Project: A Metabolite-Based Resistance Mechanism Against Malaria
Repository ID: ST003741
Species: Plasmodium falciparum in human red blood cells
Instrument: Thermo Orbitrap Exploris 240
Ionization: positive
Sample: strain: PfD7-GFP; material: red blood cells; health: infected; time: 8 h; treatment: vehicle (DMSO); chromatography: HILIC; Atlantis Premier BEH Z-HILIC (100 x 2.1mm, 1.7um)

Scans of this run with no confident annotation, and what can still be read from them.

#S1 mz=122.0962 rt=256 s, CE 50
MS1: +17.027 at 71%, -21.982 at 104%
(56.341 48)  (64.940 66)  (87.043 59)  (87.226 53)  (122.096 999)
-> Composition C8H12N+; not identified further. A better scan would help confirm this.

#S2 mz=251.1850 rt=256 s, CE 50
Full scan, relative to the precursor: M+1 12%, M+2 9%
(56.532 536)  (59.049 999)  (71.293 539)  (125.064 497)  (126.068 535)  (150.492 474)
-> Composition C12H27O5+; not identified further. A better scan would help confirm this. Much of the strong signal is not assigned to this ion.

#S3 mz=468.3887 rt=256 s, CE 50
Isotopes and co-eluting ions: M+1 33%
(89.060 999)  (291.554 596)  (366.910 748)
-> Composition C24H54NO7+; not identified further. A better scan would help confirm this. Much of the strong signal is not assigned to this ion.

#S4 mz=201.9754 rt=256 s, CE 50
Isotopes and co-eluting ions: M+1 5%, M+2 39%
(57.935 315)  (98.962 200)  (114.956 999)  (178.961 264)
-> Reads as inorganic or metal-containing ion.

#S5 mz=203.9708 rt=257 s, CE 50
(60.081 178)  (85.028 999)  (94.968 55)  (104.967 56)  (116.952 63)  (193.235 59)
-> Unassigned. The spectrum may be mixed.

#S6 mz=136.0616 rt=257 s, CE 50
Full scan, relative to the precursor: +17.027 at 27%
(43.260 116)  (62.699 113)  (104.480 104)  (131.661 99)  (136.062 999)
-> Composition C5H6N5+; not identified further. A better scan would help confirm this.

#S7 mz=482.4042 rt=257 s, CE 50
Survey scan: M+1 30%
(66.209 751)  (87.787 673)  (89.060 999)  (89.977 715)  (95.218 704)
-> Ion formula probably C25H56NO7+. A better scan would help confirm this. Much of the strong signal is not assigned to this ion.

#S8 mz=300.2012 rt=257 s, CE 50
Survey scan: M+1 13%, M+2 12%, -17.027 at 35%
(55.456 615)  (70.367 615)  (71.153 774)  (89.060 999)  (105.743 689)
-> Ion formula probably C12H30NO7+. A better scan would help confirm this. Much of the strong signal is not assigned to this ion.
